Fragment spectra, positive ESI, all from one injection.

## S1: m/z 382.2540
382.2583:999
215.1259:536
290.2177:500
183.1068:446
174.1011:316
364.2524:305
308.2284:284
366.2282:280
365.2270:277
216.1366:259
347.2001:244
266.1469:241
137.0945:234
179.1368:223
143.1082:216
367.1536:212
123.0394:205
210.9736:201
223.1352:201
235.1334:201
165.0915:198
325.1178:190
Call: Losses from the precursor: NH3 to 365.2270. tR 215 s.

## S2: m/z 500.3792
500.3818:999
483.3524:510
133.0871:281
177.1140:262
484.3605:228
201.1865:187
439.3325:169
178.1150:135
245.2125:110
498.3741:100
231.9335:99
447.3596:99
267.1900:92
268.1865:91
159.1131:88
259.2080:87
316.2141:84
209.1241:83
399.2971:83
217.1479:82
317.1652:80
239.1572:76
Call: Best ion formula, uncertain: C24H54NO9+. This ion alone may not settle the call. tR 314 s.

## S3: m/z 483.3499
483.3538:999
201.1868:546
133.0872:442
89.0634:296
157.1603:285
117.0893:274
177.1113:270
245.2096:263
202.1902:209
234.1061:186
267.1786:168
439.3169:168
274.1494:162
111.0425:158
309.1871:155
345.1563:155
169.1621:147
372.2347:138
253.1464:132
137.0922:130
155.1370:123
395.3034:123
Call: Best ion formula, uncertain: C24H51O9+. A better scan would help confirm this. tR 315 s.

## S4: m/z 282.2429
241.2168:999 C15H29O2+
223.2039:492 C15H27O+
205.1923:468
217.1953:257 C16H25+
224.2117:214
111.1138:211
242.2240:209
101.0596:206 C5H9O2+
97.1025:175 C7H13+
149.1308:173
185.1543:168 C11H21O2+
167.1443:160 C11H19O+
161.1352:156
123.1181:143 C9H15+
235.2044:142 C16H27O+
139.1080:136
206.1948:133
181.1547:128
119.0845:127 C9H11+
113.0950:124 C7H13O+
187.0954:122
221.2306:120
Call: Best ion formula, uncertain: C17H32NO2+. tR 413 s.
Ranked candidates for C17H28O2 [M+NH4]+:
  25% 3,7,11-Trimethyl-2,6,10-dodecatrienyl acetate, CC(=O)OCC=C(C)CCC=C(C)CCC=C(C)C
  18% Cedryl acetate, CC(=O)OC1(C)CCC23CC1C(C)(C)C2CCC3C
  4% C=CC1(C)CCC(C(C)(C)OC(C)=O)CC1C(=C)C
  53% other

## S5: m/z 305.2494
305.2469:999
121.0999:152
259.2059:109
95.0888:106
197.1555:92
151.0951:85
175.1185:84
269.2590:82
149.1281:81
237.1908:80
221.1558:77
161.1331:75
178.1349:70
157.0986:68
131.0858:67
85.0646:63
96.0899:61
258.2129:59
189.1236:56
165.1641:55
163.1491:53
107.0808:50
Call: Best ion formula, uncertain: C20H33O2+. A better scan would help confirm this. tR 417 s.

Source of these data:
Organism: Homo sapiens
MS platform: maXis
Preparation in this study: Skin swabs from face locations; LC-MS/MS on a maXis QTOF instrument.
Treatment: Colgate facial cleanser
Time: day 14, 24 hours after use
Material: facial skin swab
Dataset: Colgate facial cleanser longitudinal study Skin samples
